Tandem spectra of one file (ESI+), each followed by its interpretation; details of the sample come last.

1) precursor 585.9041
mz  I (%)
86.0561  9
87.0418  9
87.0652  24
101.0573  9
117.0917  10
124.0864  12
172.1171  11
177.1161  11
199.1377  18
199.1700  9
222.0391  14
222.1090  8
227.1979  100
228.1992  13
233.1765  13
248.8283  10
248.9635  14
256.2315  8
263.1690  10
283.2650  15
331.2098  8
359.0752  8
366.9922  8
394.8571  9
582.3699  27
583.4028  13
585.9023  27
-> Fragments with one fitting formula: 124.0864 C6H10N3+, 117.0917 C6H13O2+. RT 8.6 min.

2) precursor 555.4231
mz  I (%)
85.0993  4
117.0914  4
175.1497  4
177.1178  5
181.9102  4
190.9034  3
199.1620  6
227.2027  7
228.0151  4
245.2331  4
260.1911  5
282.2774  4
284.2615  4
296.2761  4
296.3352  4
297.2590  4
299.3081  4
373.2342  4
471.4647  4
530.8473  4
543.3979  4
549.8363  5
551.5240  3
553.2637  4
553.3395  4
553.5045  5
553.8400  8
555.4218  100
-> Tentative composition C30H60NaO7+. This scan alone may not settle the call. RT 8.7 min.

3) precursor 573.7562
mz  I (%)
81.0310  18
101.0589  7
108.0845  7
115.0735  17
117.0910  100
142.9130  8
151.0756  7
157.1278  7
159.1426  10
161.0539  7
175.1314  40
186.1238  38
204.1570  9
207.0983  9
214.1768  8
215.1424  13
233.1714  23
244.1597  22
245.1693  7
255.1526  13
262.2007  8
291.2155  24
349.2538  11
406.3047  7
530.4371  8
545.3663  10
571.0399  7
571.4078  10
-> Fragments with one fitting formula: 117.0910 C6H13O2+. RT 9.0 min.

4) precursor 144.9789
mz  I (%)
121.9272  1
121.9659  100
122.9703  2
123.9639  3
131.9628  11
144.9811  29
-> Reads as inorganic or metal-containing ion. RT 10.5 min.

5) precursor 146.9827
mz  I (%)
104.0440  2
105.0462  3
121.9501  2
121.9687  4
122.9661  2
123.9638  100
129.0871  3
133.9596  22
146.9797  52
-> Reads as inorganic or metal-containing ion. RT 10.1 min.

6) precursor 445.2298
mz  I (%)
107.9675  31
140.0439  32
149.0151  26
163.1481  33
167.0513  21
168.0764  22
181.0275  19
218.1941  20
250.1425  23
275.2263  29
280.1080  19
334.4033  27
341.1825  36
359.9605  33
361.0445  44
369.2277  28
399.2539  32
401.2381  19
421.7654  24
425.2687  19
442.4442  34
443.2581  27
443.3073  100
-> Mass differences fit CO2 to 401.2381. Fragments with one fitting formula: 163.1481 C12H19+. RT 9.3 min.

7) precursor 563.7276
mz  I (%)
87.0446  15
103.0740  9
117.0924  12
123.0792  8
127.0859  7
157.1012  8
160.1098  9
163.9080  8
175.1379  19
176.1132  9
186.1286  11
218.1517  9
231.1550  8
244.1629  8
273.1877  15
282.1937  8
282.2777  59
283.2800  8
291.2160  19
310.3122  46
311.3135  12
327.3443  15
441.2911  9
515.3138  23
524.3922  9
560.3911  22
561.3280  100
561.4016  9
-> Fragments with one fitting formula: 157.1012 C12H13+, 87.0446 C4H7O2+. RT 8.8 min.

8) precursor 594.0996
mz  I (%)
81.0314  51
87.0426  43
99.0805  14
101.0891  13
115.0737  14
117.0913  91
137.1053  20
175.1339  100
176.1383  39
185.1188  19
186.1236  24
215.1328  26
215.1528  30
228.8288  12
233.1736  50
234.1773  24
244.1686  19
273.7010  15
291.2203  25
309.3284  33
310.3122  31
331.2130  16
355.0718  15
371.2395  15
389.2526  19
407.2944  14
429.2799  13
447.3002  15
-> Fragments with one fitting formula: 117.0913 C6H13O2+, 99.0805 C6H11O+. RT 9.2 min.

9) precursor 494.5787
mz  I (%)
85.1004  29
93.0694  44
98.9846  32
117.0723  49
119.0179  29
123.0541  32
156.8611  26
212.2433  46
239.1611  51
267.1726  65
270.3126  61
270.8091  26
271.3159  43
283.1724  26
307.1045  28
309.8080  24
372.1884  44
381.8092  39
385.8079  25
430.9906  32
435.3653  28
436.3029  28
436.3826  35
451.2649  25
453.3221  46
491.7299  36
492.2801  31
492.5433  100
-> Fragments with one fitting formula: 93.0694 C7H9+, 85.1004 C6H13+. RT 9.6 min.

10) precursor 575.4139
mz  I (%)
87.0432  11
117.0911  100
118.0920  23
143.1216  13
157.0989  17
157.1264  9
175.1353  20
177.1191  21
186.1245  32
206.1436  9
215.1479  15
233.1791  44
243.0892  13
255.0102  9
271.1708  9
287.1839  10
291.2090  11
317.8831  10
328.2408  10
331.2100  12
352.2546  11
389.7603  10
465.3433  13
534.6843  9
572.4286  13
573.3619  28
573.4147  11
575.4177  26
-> Fragments with one fitting formula: 117.0911 C6H13O2+, 87.0432 C4H7O2+. RT 9.0 min.

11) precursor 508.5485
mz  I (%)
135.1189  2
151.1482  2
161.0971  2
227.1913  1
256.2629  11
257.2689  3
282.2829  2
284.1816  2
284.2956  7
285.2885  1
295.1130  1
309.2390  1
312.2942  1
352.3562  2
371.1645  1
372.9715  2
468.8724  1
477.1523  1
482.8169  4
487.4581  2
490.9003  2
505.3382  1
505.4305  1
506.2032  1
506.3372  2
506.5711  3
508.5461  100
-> Tentative composition C34H70NO+. This scan alone may not settle the call. RT 8.8 min.

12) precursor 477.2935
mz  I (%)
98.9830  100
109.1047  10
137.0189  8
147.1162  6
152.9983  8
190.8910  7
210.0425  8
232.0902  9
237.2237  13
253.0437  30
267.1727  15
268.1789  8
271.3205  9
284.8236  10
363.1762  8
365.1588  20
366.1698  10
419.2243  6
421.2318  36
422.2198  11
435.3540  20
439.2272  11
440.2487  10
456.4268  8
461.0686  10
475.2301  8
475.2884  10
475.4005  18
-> Mass differences fit C4H8 to 421.2318. Fragments with one fitting formula: 147.1162 C11H15+. RT 8.9 min.

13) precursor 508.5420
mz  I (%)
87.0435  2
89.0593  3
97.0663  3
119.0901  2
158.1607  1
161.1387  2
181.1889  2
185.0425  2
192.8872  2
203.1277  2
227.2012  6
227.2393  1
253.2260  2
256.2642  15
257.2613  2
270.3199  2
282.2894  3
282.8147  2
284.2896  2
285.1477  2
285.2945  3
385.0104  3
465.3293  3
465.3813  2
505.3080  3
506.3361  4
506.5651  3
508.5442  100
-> Tentative composition C34H70NO+. This scan alone may not settle the call. RT 8.7 min.

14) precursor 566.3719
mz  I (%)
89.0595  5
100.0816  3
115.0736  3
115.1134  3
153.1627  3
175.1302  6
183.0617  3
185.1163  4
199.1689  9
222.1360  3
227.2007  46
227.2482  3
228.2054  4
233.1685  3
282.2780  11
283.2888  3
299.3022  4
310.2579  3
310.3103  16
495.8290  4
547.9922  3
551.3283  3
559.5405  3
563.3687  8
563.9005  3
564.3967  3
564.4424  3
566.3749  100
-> Fragments with one fitting formula: 153.1627 C11H21+, 89.0595 C4H9O2+. RT 8.6 min.

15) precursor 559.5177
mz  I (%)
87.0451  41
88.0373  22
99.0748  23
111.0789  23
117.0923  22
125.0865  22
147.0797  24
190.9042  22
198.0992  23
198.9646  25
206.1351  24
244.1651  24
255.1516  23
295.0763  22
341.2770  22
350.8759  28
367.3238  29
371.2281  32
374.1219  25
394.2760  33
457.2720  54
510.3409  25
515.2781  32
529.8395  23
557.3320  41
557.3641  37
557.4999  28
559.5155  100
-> Tentative composition C34H68N2NaO2+. Another ion of the same compound would help confirm this. RT 9.5 min.

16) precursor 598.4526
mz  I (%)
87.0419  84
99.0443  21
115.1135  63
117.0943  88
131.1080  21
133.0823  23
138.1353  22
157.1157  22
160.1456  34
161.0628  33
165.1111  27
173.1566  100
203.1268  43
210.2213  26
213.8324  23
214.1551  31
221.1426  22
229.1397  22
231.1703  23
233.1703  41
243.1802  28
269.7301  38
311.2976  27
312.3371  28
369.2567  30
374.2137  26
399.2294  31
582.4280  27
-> Tentative composition C30H64NO10+. This scan alone may not settle the call. Some main peaks are unassigned, so the spectrum may be mixed. RT 8.6 min.

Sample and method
Organism: Homo sapiens
Instrument: maXis impact HD
Method: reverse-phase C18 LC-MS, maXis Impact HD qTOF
Material: stool (fecal swab)
Extract: 90% ethanol-water
Dataset: American Gut Phase 1 - Metabolomics
Keywords: human, stool, fecal, metabolome
Accession: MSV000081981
